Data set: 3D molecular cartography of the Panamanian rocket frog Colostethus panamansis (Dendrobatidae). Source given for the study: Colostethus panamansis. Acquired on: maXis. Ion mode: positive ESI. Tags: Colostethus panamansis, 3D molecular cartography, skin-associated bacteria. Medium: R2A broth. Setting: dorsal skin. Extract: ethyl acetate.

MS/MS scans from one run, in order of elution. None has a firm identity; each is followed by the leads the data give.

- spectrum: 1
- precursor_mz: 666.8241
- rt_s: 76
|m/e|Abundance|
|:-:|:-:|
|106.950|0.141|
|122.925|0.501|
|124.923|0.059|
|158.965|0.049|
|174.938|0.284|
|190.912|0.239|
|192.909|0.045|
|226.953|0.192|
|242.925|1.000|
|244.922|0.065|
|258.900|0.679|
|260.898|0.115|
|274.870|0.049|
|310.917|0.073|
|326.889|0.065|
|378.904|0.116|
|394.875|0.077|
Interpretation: Likely inorganic or metal-containing ion.

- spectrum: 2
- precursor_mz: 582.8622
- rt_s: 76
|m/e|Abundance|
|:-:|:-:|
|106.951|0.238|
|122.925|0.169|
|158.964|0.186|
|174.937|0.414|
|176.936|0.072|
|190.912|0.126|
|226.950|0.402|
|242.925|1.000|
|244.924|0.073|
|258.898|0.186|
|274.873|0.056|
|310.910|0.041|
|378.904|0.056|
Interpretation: Likely inorganic or metal-containing ion.

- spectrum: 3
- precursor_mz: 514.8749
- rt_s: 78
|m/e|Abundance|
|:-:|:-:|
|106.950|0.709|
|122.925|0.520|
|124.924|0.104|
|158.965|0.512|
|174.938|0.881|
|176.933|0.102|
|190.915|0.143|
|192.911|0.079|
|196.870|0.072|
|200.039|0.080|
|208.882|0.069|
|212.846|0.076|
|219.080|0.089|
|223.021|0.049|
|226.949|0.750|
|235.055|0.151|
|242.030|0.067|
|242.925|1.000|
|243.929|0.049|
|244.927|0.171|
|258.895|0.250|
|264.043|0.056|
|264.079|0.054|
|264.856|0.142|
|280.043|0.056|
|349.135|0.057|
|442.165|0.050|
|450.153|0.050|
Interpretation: Likely inorganic or metal-containing ion.

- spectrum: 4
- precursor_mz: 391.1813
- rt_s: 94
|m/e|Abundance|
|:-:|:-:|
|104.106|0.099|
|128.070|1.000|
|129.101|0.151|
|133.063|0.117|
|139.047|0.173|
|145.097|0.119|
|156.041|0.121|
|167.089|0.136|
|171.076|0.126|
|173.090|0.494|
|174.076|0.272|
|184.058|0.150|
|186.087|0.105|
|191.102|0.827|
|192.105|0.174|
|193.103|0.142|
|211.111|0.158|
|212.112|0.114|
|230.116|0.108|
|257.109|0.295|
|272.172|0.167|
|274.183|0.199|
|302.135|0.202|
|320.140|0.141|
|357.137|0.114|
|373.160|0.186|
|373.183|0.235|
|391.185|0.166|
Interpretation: Tentative composition C15H27N4O8+.
Annotated peaks: 104.106 = C5H14NO+ | 128.070 = C6H10NO2+ | 129.101 = C6H13N2O+ | 133.063 = C4H9N2O3+ | 145.097 = C6H13N2O2+ | 156.041 = C5H6N3O3+ | 171.076 = C7H11N2O3+ | 173.090 = C7H13N2O3+ | 174.076 = C7H12NO4+ | 186.087 = C7H12N3O3+ | 191.102 = C7H15N2O4+ | 212.112 = C7H18NO6+ (loss of C8H9N3O2) | 257.109 = C6H17N4O7+ (loss of C9H10O) | 302.135 = C12H20N3O6+ (loss of C3H7NO2) | 357.137 = C14H21N4O7+ (loss of CH6O) | 391.185 = precursor
Ranked candidates for C15H26N4O8 [M+H]+: alanyl-gamma-glutamyl-meso-diaminopimelic acid, CC(N)C(=O)NC(CCC(=O)NC(CCCC(N)C(=O)O)C(=O)O)C(=O)O: 0.48 | other: 0.52

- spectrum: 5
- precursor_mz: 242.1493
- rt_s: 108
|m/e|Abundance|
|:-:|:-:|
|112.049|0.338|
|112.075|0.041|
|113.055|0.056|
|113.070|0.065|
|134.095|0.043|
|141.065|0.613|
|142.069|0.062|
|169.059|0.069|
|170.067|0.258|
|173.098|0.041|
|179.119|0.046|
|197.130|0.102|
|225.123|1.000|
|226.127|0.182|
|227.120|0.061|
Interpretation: Tentative composition C11H20N3O3+.
Annotated peaks: 112.049 = C4H6N3O+ (loss of C7H14O2) | 112.075 = C6H10NO+ (loss of C5H10N2O2) | 113.070 = C5H9N2O+ (loss of C6H11NO2) | 141.065 = C6H9N2O2+ (loss of C5H11NO) | 169.059 = C7H9N2O3+ (loss of C4H11N) | 179.119 = C10H15N2O+ (loss of CH5NO2) | 197.130 = C10H17N2O2+ (loss of CH3NO) | 225.123 = C11H17N2O3+ (loss of NH3)
Ranked candidates for C11H19N3O3 [M+H]+: NCCCCC1NC(=O)C2CC(O)CN2C1=O (in silico): 0.11 | CC(C)CC1NC(=O)C(CCC(N)=O)NC1=O: 0.08 | other: 0.81

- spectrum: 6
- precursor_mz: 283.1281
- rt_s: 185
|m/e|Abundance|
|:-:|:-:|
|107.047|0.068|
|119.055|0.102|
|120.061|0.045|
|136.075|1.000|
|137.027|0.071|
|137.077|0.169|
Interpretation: Tentative composition C13H19N2O5+.
Annotated peaks: 107.047 = C2H7N2O3+ (loss of C11H12O2) | 136.075 = C8H10NO+ (loss of C5H9NO4)
Ranked candidates for C13H18N2O5 [M+H]+: tyrosylthreonine, CC(O)C(NC(=O)C(N)Cc1ccc(O)cc1)C(=O)O: 0.08 | NC(Cc1ccc(O)cc1)C(=O)NC(CCO)C(=O)O (in silico): 0.05 | Thr-Tyr, CC(O)C(N)C(=O)NC(Cc1ccc(O)cc1)C(=O)O: 0.04 | other: 0.83

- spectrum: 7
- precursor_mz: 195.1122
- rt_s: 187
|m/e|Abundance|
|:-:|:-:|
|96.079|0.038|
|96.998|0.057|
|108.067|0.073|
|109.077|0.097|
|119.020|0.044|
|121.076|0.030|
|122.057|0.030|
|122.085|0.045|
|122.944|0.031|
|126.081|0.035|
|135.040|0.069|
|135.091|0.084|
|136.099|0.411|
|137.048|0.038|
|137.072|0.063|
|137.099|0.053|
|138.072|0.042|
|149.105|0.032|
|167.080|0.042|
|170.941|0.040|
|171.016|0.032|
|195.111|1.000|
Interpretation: Tentative composition C10H15N2O2+.
Annotated peaks: 96.079 = C6H10N+ (loss of C4H5NO2) | 109.077 = C6H9N2+ (loss of C4H6O2) | 121.076 = C7H9N2+ (loss of C3H6O2) | 135.091 = C8H11N2+ (loss of C2H4O2) | 137.072 = C7H9N2O+ (loss of C3H6O) | 167.080 = C8H11N2O2+ (loss of C2H4) | 195.111 = precursor

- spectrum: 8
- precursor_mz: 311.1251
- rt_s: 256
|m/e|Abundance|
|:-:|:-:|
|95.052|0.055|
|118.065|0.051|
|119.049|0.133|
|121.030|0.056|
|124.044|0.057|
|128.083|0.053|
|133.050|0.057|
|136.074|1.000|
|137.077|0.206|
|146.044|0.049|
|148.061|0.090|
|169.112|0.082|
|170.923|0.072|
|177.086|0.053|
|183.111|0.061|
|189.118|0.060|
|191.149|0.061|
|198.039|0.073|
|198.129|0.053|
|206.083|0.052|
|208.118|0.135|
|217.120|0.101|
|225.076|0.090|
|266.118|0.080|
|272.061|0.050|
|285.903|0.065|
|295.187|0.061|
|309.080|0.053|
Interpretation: C14H19N2O6+; most likely C14H18N2O6 as [M+H]+. No structure assigned.
Annotated peaks: 118.065 = C8H8N+ (loss of C6H11NO6) | 119.049 = C8H7O+ (loss of C6H12N2O5) | 121.030 = C7H5O2+ (loss of C7H14N2O4) | 133.050 = C5H9O4+ (loss of C9H10N2O2) | 146.044 = C5H8NO4+ (loss of C9H11NO2) | 148.061 = C5H10NO4+ (loss of C9H9NO2) | 177.086 = C6H13N2O4+ (loss of C8H6O2) | 183.111 = C9H15N2O2+ (loss of C5H4O4) | 198.039 = C8H8NO5+ (loss of C6H11NO) | 206.083 = C11H12NO3+ (loss of C3H7NO3) | 225.076 = C11H13O5+ (loss of C3H6N2O)
Ranked candidates for C14H18N2O6 [M+H]+: tyrosylglutamic acid, NC(Cc1ccc(O)cc1)C(=O)NC(CCC(=O)O)C(=O)O: 0.38 | COC(=O)C(Cc1ccc(O)cc1)NC(=O)C(N)CC(=O)O: 0.04 | other: 0.58

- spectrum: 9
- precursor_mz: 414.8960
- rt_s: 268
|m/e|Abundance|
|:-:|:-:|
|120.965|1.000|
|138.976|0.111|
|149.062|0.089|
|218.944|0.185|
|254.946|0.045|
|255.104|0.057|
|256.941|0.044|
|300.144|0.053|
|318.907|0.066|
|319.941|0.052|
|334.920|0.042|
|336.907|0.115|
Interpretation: Likely inorganic or metal-containing ion.

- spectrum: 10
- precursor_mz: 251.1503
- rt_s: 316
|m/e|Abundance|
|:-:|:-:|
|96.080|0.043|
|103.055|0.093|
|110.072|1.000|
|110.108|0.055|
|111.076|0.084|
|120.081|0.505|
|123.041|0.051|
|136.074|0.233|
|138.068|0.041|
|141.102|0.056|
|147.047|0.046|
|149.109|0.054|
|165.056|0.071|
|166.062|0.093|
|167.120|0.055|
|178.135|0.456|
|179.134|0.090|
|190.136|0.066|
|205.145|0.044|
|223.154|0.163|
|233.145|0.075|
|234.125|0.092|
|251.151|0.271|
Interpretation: Tentative composition C12H19N4O2+. Class: Carboxylic acids and derivatives.
Annotated peaks: 96.080 = C6H10N+ (loss of C6H9N3O2) | 103.055 = C8H7+ (loss of C4H12N4O2) | 110.072 = C5H8N3+ (loss of C7H11NO2) | 120.081 = C8H10N+ (loss of C4H9N3O2) | 141.102 = C7H13N2O+ (loss of C5H6N2O) | 149.109 = C9H13N2+ (loss of C3H6N2O2) | 166.062 = C7H8N3O2+ (loss of C5H11N) | 178.135 = C10H16N3+ (loss of C2H3NO2) | 190.136 = C11H16N3+ (loss of CH3NO2) | 205.145 = C11H17N4+ (loss of CH2O2) | 223.154 = C11H19N4O+ (loss of CO) | 234.125 = C12H16N3O2+ (loss of NH3) | 251.151 = precursor
Ranked candidates: Histidinyl-Isoleucine, CCC(C)C(NC(=O)C(N)Cc1c[nH]cn1)C(=O)O as [M+H-H2O]+: 0.30 | Histidinyl-Leucine, CC(C)CC(NC(=O)C(N)Cc1c[nH]cn1)C(=O)O as [M+H-H2O]+: 0.13 | Cyclo(histidyl-leucyl), CC(C)CC1NC(=O)C(Cc2cnc[nH]2)NC1=O as [M+H]+: 0.03 | other: 0.54

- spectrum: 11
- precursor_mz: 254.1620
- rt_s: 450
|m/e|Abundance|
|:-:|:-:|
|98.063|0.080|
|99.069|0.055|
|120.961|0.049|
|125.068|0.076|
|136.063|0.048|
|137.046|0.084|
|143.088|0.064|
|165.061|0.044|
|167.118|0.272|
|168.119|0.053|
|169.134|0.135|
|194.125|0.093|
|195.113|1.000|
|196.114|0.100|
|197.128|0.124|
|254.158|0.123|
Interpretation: Tentatively Verpacamide A, NC(N)=NCCCC1NC(=O)C2CCCN2C1=O or a related isomer (C11H19N5O2, [M+H]+).
Annotated peaks: 137.046 = C5H5N4O+ (loss of C6H15NO) | 167.118 = C9H15N2O+ (loss of C2H5N3O) | 169.134 = C9H17N2O+ (loss of C2H3N3O) | 195.113 = C10H15N2O2+ (loss of CH5N3) | 197.128 = C10H17N2O2+ (loss of CH3N3) | 254.158 = precursor
Ranked candidates for C11H19N5O2 [M+H]+: Verpacamide A, NC(N)=NCCCC1NC(=O)C2CCCN2C1=O: 0.60 | other: 0.40

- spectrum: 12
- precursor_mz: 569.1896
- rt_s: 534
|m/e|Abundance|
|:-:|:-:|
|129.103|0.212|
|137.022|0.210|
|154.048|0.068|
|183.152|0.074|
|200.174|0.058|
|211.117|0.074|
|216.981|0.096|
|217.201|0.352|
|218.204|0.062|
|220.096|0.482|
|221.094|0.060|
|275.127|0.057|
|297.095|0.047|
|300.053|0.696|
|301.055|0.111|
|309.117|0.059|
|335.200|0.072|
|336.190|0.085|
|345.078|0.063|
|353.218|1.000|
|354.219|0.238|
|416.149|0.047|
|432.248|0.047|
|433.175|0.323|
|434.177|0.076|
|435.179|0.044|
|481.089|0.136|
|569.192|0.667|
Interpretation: C24H33N4O10S+; most likely C24H32N4O10S as [M+H]+. No structure assigned.
Annotated peaks: 129.103 = C6H13N2O+ | 200.174 = C10H22N3O+ | 216.981 = C7H5O6S+ | 217.201 = C10H25N4O+ | 220.096 = C12H14NO3+ | 336.190 = C17H26N3O4+ | 481.089 = C20H21N2O10S+ (loss of C4H12N2) | 569.192 = precursor
Ranked candidates for C24H32N4O10S [M+H]+: NCCCCNC(=O)C(CCCCNC(=O)c1cccc(O)c1O)NC(=O)c1cccc(OS(=O)(=O)O)c1O (in silico): 0.11 | other: 0.89

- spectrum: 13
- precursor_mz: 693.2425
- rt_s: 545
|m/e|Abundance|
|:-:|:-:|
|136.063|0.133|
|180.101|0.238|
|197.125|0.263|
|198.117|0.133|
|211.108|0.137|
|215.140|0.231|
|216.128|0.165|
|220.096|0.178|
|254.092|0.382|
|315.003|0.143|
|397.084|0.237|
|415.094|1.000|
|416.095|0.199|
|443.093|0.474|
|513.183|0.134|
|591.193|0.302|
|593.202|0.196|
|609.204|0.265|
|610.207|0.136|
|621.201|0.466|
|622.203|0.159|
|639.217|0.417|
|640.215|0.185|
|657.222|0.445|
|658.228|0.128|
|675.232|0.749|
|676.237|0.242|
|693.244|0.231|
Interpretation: Mass differences fit H2O to 675.232, 2 H2O to 657.222, C6H12O6 to 513.183. Ranked ion formulas (unconfirmed): C34H37N4O12+ 0.18; C39H37N2O10+ 0.10.

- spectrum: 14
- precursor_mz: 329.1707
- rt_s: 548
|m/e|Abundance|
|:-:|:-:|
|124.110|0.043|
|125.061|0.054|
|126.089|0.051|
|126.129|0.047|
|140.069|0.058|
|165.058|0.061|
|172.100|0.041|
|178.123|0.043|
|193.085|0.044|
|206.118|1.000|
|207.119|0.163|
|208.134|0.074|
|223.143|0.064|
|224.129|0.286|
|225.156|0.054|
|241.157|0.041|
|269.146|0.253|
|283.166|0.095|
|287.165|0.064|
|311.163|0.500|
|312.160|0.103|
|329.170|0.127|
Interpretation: Tentative composition C15H25N2O6+.
Annotated peaks: 125.061 = C7H9O2+ | 126.129 = C8H16N+ | 140.069 = C7H10NO2+ (loss of C8H15NO4) | 178.123 = C11H16NO+ (loss of C4H9NO5) | 193.085 = C11H13O3+ (loss of C4H12N2O3) | 206.118 = C12H16NO2+ (loss of C3H9NO4) | 208.134 = C12H18NO2+ (loss of C3H7NO4) | 223.143 = C12H19N2O2+ (loss of C3H6O4) | 224.129 = C12H18NO3+ (loss of C3H7NO3) | 241.157 = C12H21N2O3+ (loss of C3H4O3) | 283.166 = C14H23N2O4+ (loss of CH2O2) | 311.163 = C15H23N2O5+ (loss of H2O) | 329.170 = precursor

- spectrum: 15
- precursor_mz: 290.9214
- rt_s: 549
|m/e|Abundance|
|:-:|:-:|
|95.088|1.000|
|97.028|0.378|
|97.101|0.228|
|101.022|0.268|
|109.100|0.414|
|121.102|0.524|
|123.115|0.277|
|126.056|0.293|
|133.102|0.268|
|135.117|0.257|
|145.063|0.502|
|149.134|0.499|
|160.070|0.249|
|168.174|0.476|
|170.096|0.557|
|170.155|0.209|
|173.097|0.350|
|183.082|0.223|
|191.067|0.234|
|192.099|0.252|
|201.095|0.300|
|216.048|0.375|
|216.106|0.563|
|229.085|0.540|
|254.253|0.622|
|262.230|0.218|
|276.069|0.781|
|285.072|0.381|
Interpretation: Unknown.

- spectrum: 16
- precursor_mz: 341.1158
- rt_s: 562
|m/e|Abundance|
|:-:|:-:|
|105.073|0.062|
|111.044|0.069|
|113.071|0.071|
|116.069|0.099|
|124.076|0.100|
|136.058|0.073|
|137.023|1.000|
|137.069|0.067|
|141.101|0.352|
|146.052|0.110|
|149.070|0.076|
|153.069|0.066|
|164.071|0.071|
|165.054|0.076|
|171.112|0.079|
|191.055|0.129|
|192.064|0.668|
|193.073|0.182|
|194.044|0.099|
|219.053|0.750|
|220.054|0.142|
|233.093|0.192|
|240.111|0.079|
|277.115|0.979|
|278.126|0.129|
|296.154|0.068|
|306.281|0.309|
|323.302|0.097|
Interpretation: By mass alone: 116.069 C5H10NO2+. Ranked ion formulas (unconfirmed): C15H21N2O5S+ 0.12.

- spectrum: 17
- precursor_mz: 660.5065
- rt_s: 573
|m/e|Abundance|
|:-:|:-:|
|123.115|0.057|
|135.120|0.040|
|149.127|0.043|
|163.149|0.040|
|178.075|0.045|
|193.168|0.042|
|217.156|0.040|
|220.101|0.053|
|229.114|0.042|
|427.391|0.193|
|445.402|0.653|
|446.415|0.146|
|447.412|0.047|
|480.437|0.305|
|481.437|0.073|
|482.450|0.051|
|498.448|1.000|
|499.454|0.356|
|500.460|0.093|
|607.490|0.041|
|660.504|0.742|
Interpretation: Mass differences fit C6H10O5 to 498.448, C6H12O6 to 480.437.

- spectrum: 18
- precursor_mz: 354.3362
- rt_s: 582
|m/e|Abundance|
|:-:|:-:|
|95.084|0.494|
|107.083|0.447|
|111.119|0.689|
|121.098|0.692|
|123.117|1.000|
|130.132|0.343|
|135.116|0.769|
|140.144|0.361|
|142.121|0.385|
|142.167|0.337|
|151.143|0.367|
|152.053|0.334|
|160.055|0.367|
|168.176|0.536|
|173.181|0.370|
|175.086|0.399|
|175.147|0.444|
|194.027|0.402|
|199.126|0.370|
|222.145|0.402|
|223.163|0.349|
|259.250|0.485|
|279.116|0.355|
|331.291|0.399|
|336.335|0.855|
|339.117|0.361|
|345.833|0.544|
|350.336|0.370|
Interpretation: Tentative composition C22H44NO2+. Much of the strong signal is not assigned to this ion.

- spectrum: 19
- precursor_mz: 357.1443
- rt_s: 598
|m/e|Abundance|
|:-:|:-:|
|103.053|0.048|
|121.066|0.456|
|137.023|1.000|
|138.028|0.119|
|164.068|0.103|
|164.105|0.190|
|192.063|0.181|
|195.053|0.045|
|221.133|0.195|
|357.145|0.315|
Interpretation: Tentative composition C19H21N2O5+.
Annotated peaks: 103.053 = C8H7+ | 121.066 = C8H9O+ | 137.023 = C7H5O3+ | 192.063 = C10H10NO3+ (loss of C9H11NO2) | 221.133 = C17H17+ (loss of C2H4N2O5) | 357.145 = precursor
Ranked candidates for C19H20N2O5 [M+H]+: CC1OC(c2cccc(O)c2O)=NC1C(=O)NCCc1ccc(O)cc1 (in silico): 0.14 | other: 0.86
